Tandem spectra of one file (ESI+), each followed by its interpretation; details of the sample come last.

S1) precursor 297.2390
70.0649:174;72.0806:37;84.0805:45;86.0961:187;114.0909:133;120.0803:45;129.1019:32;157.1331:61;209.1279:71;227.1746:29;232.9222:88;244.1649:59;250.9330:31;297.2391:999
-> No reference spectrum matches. No formula scored well. By mass alone: 86.0961 C5H12N+, 84.0805 C5H10N+, 72.0806 C4H10N+, 70.0649 C4H8N+. Commonly read as 86.0961 (leucine or isoleucine immonium), 84.0805 (lysine or pipecolate immonium), 70.0649 (proline immonium), though other structures fit. Elutes at 5.4 min.

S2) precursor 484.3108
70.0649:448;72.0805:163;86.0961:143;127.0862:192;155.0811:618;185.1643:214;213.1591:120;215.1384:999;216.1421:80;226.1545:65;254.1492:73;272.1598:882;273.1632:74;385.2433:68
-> Tentatively CC(C)CC(NC(=O)C(N)C(C)C)C(=O)NCC(=O)N1CCCC1C(=O)NC(C(=O)O)C(C)C or a related isomer (C23H41N5O6, [M+H]+). Likely class: Polypeptides. (p = 0.52). Elutes at 5.5 min.
Structure candidates for C23H41N5O6 [M+H]+, most likely first: CC(C)CC(NC(=O)C(N)C(C)C)C(=O)NCC(=O)N1CCCC1C(=O)NC(C(=O)O)C(C)C: 0.28; CCC(C)C(NC(=O)C(N)C(C)C)C(=O)NCC(=O)N1CCCC1C(=O)NC(C(=O)O)C(C)C (in silico): 0.04; CCC(C)C(N)C(=O)NC(C(=O)NCC(=O)N1CCCC1C(=O)NC(C(=O)O)C(C)C)C(C)C (in silico): 0.04; none of these: 0.64
Peak formulas, by exact mass: 385.2433: C18H33N4O5+ (C5H9NO lost); 272.1598: C12H22N3O4+; 254.1492: C12H20N3O3+; 226.1545: C11H20N3O2+; 215.1384: C10H19N2O3+; 213.1591: C11H21N2O2+; 185.1643: C10H21N2O+; 155.0811: C7H11N2O2+; 127.0862: C6H11N2O+; 86.0961: C5H12N+; 72.0805: C4H10N+; 70.0649: C4H8N+

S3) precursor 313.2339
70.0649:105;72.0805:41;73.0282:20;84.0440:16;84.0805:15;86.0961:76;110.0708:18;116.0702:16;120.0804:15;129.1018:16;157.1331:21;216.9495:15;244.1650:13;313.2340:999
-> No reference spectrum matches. No formula scored well. By mass alone: 120.0804 C8H10N+, 110.0708 C5H8N3+, 86.0961 C5H12N+, 84.0805 C5H10N+, 84.0440 C4H6NO+, 73.0282 C3H5O2+, 72.0805 C4H10N+, 70.0649 C4H8N+. Commonly read as 110.0708 (histidine immonium), 86.0961 (leucine or isoleucine immonium), 70.0649 (proline immonium), though other structures fit. Elutes at 5.5 min.

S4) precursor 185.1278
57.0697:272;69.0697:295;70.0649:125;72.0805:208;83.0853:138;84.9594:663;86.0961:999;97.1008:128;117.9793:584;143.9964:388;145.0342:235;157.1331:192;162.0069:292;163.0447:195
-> Ion formula probably C9H17N2O2+. Likely class: Carboxylic acids and derivatives. (p = 0.81). Elutes at 5.5 min.
Peak formulas, by exact mass: 157.1331: C8H17N2O+ (CO lost); 97.1008: C7H13+ (C2H4N2O2 lost); 86.0961: C5H12N+ (C4H5NO2 lost); 83.0853: C6H11+; 72.0805: C4H10N+; 70.0649: C4H8N+; 69.0697: C5H9+; 57.0697: C4H9+

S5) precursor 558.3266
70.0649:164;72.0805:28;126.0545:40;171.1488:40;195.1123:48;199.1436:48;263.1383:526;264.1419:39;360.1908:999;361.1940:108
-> Tentatively CC(C)C(N)C(=O)NC(C(=O)N1CCCC1C(=O)N1CCCC1C(=O)NC(Cc1ccccc1)C(=O)O)C(C)C or a related isomer (C29H43N5O6, [M+H]+). Likely class: Polypeptides. (p = 0.53). Elutes at 5.5 min.
Structure candidates for C29H43N5O6 [M+H]+, most likely first: CC(C)C(N)C(=O)NC(C(=O)N1CCCC1C(=O)N1CCCC1C(=O)NC(Cc1ccccc1)C(=O)O)C(C)C: 0.47; none of these: 0.53
Peak formulas, by exact mass: 360.1908: C19H26N3O4+; 263.1383: C14H19N2O3+; 199.1436: C10H19N2O2+; 195.1123: C10H15N2O2+; 171.1488: C9H19N2O+; 126.0545: C6H8NO2+; 70.0649: C4H8N+

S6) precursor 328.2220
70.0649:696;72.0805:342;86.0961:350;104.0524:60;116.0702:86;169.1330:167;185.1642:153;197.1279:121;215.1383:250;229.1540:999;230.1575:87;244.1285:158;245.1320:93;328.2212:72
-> Likely formula C16H29N3O4 ([M+H]+, ion C16H30N3O4+). Likely class: Carboxylic acids and derivatives. (p = 0.98). Elutes at 5.5 min.
Structure candidates for C16H29N3O4 [M+H]+, most likely first: Diprotin B, CC(C)CC(NC(=O)C1CCCN1C(=O)C(N)C(C)C)C(=O)O: 0.18; CCC(C)C(NC(=O)C1CCCN1C(=O)C(N)C(C)C)C(=O)O: 0.13; none of these: 0.69
Peak formulas, by exact mass: 328.2212: precursor; 244.1285: C10H18N3O4+ (C6H12 lost); 229.1540: C11H21N2O3+ (C5H9NO lost); 215.1383: C10H19N2O3+; 197.1279: C10H17N2O2+; 185.1642: C10H21N2O+; 169.1330: C9H17N2O+; 116.0702: C5H10NO2+; 86.0961: C5H12N+; 72.0805: C4H10N+; 70.0649: C4H8N+

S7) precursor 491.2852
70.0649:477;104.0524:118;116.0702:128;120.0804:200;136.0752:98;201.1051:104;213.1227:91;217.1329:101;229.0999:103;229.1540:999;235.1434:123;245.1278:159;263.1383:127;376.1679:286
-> Likely formula C25H38N4O6 ([M+H]+, ion C25H39N4O6+). (p = 0.77). Elutes at 5.5 min.
Peak formulas, by exact mass: 263.1383: C14H19N2O3+; 245.1278: C14H17N2O2+; 235.1434: C13H19N2O2+; 229.1540: C11H21N2O3+; 229.0999: C18H13+; 217.1329: C13H17N2O+; 213.1227: C10H17N2O3+; 136.0752: C8H10NO+; 120.0804: C8H10N+; 116.0702: C5H10NO2+; 70.0649: C4H8N+

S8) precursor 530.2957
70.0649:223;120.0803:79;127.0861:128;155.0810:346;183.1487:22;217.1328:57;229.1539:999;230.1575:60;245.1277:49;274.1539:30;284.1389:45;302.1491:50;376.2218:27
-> Tentatively CCC(C)C(NC(=O)C1CCCN1C(=O)C(Cc1ccccc1)NC(=O)C1CCCN1C(=O)CN)C(=O)O or a related isomer (C27H39N5O6, [M+H]+). Likely class: Polypeptides. (p = 0.53). Elutes at 5.5 min.
Structure candidates for C27H39N5O6 [M+H]+, most likely first: CCC(C)C(NC(=O)C1CCCN1C(=O)C(Cc1ccccc1)NC(=O)C1CCCN1C(=O)CN)C(=O)O: 0.31; CC(C)CC(NC(=O)C1CCCN1C(=O)C(Cc1ccccc1)NC(=O)C1CCCN1C(=O)CN)C(=O)O: 0.21; none of these: 0.48
Peak formulas, by exact mass: 302.1491: C16H20N3O3+; 284.1389: C16H18N3O2+; 245.1277: C14H17N2O2+; 229.1539: C11H21N2O3+; 217.1328: C13H17N2O+; 155.0810: C7H11N2O2+; 127.0861: C6H11N2O+; 120.0803: C8H10N+; 70.0649: C4H8N+

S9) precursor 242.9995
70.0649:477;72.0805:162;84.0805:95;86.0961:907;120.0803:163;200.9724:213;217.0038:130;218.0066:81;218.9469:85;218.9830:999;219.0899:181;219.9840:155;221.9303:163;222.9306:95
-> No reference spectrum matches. No formula scored well. Elutes at 5.5 min.

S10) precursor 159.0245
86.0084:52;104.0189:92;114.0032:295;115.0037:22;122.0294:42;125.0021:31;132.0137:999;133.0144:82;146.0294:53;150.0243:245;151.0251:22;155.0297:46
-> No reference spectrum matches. No formula scored well. Mass differences fit HCN to 132.0137, CH3NO to 114.0032. Elutes at 5.5 min.

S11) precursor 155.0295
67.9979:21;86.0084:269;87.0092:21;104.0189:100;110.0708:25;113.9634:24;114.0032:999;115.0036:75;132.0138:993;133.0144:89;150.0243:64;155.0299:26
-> Probably not a sample metabolite as such: magnesium adduct ion, MgC4H7N2O3+. This scan alone may not settle the call. (p = 0.72). Elutes at 5.5 min.

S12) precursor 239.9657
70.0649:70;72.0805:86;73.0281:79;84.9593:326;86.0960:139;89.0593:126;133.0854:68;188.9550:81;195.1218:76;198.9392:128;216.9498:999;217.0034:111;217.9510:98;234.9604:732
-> Probably not a sample metabolite as such: calcium adduct ion, CaC3H6NO9+. (p = 0.56). Elutes at 5.6 min.

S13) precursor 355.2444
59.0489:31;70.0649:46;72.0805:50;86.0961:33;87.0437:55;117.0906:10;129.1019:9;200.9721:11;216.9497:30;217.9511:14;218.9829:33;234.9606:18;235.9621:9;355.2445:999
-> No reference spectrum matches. No formula scored well. By mass alone: 129.1019 C6H13N2O+, 117.0906 C6H13O2+, 87.0437 C4H7O2+, 86.0961 C5H12N+, 72.0805 C4H10N+, 70.0649 C4H8N+, 59.0489 C3H7O+. Commonly read as 86.0961 (leucine or isoleucine immonium), 70.0649 (proline immonium), though other structures fit. Elutes at 5.6 min.

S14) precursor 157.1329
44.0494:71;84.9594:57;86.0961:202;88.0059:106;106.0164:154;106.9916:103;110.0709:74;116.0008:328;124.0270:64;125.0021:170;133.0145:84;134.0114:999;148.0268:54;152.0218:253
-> Ion formula probably C8H17N2O+. This spectrum alone may not be enough to confirm it. Some main peaks are unassigned, so the spectrum may be mixed. Elutes at 5.6 min.

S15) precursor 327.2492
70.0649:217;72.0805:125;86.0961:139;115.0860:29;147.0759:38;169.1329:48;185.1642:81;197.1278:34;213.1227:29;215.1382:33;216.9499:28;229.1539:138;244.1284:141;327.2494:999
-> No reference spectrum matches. No formula scored well. By mass alone: 115.0860 C5H11N2O+, 86.0961 C5H12N+, 72.0805 C4H10N+, 70.0649 C4H8N+. Commonly read as 86.0961 (leucine or isoleucine immonium), 70.0649 (proline immonium), though other structures fit. Elutes at 5.6 min.

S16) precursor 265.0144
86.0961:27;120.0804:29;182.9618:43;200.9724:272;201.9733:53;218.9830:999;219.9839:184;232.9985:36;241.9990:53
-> Reads as inorganic or metal-containing ion. (p = 0.80). Elutes at 5.6 min.

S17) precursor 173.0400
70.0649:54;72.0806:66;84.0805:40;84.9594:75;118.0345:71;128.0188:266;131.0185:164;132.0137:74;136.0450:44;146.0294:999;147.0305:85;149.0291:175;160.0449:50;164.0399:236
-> Probably not a sample metabolite as such: magnesium adduct ion, MgC4H9N2O4+. (p = 0.68). Elutes at 5.6 min.

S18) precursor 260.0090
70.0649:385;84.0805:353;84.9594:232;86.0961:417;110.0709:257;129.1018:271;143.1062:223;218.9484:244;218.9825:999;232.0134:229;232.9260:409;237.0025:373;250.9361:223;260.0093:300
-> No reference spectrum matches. No formula scored well. Mass differences fit CO to 232.0134. Elutes at 5.6 min.

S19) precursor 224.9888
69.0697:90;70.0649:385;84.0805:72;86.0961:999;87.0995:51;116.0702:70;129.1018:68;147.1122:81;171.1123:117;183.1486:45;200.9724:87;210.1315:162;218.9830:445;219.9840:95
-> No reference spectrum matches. No formula scored well. Elutes at 5.6 min.

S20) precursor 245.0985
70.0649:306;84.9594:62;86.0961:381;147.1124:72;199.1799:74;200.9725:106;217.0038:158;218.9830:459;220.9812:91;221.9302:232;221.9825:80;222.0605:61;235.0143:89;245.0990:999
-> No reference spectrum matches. No formula scored well. Elutes at 5.6 min.

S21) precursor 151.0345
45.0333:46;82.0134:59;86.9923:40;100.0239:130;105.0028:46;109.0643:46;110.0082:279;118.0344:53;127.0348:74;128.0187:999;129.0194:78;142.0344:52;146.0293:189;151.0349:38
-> Probably not a sample metabolite as such: magnesium adduct ion, MgC5H7N2O2+. (p = 0.56). Elutes at 5.6 min.

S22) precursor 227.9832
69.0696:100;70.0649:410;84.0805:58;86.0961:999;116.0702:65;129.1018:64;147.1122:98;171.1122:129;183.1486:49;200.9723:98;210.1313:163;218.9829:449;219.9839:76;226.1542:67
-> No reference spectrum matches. No formula scored well. Elutes at 5.6 min.

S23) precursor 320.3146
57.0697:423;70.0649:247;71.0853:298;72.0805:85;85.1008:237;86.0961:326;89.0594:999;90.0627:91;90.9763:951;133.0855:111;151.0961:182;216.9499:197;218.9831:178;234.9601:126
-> Ion formula probably C18H42NO3+. This spectrum alone may not be enough to confirm it. (p = 0.67). Elutes at 5.6 min.
Peak formulas, by exact mass: 85.1008: C6H13+; 71.0853: C5H11+; 57.0697: C4H9+

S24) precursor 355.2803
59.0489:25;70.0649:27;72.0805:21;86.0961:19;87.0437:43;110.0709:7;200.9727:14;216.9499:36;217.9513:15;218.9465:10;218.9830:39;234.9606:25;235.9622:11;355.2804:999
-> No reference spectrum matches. No formula scored well. By mass alone: 110.0709 C5H8N3+, 87.0437 C4H7O2+, 86.0961 C5H12N+, 72.0805 C4H10N+, 70.0649 C4H8N+, 59.0489 C3H7O+. Commonly read as 110.0709 (histidine immonium), 86.0961 (leucine or isoleucine immonium), 70.0649 (proline immonium), though other structures fit. Elutes at 5.6 min.

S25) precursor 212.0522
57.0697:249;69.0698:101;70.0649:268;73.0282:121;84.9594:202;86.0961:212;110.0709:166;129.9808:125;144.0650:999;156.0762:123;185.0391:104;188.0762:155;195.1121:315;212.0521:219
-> Likely formula C7H11NO5 ([M+Na]+, ion C7H11NNaO5+). (p = 0.86). Elutes at 5.7 min.
Peak formulas, by exact mass: 212.0521: precursor; 144.0650: C6H10NO3+ (CHNaO2 lost); 73.0282: C3H5O2+; 70.0649: C4H8N+; 69.0698: C5H9+; 57.0697: C4H9+

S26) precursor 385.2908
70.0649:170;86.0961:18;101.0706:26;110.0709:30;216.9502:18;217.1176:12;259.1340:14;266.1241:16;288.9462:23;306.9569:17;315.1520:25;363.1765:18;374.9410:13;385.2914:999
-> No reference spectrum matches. No formula scored well. By mass alone: 110.0709 C5H8N3+, 101.0706 C4H9N2O+, 86.0961 C5H12N+, 70.0649 C4H8N+. Commonly read as 110.0709 (histidine immonium), 70.0649 (proline immonium), though other structures fit. Elutes at 5.7 min.

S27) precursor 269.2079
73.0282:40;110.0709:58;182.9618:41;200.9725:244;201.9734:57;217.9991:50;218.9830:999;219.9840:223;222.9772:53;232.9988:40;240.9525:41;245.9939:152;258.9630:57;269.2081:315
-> Composition C14H30NaO3+; not identified further. Another ion of the same compound would help confirm this. Some main peaks are unassigned, so the spectrum may be mixed. Elutes at 5.7 min.

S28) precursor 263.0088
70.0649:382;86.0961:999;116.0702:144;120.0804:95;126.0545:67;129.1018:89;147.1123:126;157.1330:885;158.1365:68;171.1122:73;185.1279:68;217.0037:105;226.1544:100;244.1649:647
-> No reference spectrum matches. No formula scored well. Mass differences fit CH2O2 to 217.0037. Elutes at 5.7 min.

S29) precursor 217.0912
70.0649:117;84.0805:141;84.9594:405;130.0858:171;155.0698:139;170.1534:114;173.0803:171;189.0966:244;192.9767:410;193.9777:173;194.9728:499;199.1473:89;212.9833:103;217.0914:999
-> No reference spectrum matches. No formula scored well. Mass differences fit CO to 189.0966. Elutes at 5.8 min.

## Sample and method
Species: Archangium primigenium
Acquired on: Orbitrap Fusion
Method: Orbitrap Fusion
Data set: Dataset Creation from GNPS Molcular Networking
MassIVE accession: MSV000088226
